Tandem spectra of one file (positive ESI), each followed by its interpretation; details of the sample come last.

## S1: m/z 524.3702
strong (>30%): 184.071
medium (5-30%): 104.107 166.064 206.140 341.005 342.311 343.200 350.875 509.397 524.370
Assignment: Ion formula C26H55NO7P+; adduct and structure open. Eluted at 393 s.

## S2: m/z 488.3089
strong (>30%): 176.993 [C3H7NaO5P+] 445.270 [C21H43NaO6P+] 446.277
medium (5-30%): 195.005 196.010 261.215 312.310 345.236 377.851 448.290
Assignment: Probably LPE O-18:1, C23H48NO6P, as [M+Na]+. Eluted at 400 s.

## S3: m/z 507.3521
strong (>30%): 104.107 [C5H14NO+] 184.071
medium (5-30%): 124.999 149.046 184.044 185.989 240.098 [C8H19NO5P+] 293.165 [C12H26N2O4P+] 403.079 504.422
Assignment: Best ion formula, uncertain: C25H52N2O6P+. This ion alone may not settle the call. Eluted at 404 s.

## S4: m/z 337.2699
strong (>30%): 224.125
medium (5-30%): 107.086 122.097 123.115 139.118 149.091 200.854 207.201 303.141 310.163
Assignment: Low-mass fragments fit 149.091 C5H13N2O3+, 122.097 C8H12N+, 107.086 C8H11+. Eluted at 443 s.

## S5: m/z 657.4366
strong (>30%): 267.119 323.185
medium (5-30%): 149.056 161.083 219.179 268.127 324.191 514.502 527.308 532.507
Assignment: Unknown. Eluted at 449 s.

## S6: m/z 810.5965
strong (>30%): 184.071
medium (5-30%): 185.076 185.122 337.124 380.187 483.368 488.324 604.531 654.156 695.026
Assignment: Best ion formula, uncertain: C46H85NO8P+. Eluted at 457 s.

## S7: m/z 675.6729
strong (>30%): 321.313 338.342 [C22H44NO+]
medium (5-30%): 97.102 [C7H13+] 100.078 123.116 [C9H15+] 149.132 [C11H17+] 226.212 303.302 [C17H39N2O2+] 322.319 339.347
Assignment: Tentatively the lipid FA 22:1 amide (C22H43NO, [2M+H]+). This ion alone may not settle the call. Eluted at 505 s.

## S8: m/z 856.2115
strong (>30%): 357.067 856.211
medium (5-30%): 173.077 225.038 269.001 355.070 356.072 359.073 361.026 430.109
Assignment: Best ion formula, uncertain: C42H40NaO18+. What was isolated is the M+1 isotope of that ion. Eluted at 571 s.

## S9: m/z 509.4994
strong (>30%): 254.247 [C16H32NO+] 282.278 [C18H36NO+]
medium (5-30%): 135.115 253.269 255.256 283.281 291.803 299.310 404.776 419.192
Assignment: [M+H]+ of C32H64N2O2; a weak lead is N-[2-(tetradecanoylamino)ethyl]hexadecanamide, CCCCCCCCCCCCCCCC(=O)NCCNC(=O)CCCCCCCCCCCCC or something close to it. A better scan would help confirm this. Eluted at 582 s.
Candidates for C32H64N2O2 [M+H]+, with the chance of each: N-[2-(tetradecanoylamino)ethyl]hexadecanamide, CCCCCCCCCCCCCCCC(=O)NCCNC(=O)CCCCCCCCCCCCC: 60%; none of these: 40%

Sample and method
Organism: Oculina patagonica
Mass spectrometer: maXis
Sample: method: C18 reversed phase, ESI positive, maXis Q-TOF; setting: 28 °C; material: coral tissue; treatment: V. mediterranei alone in membrane
Data set: Metabolomes from O. patagonica - V. mediterranei - V. coralliilyticus co-cultures
Tags: Coral, vibrio, Coral bleaching
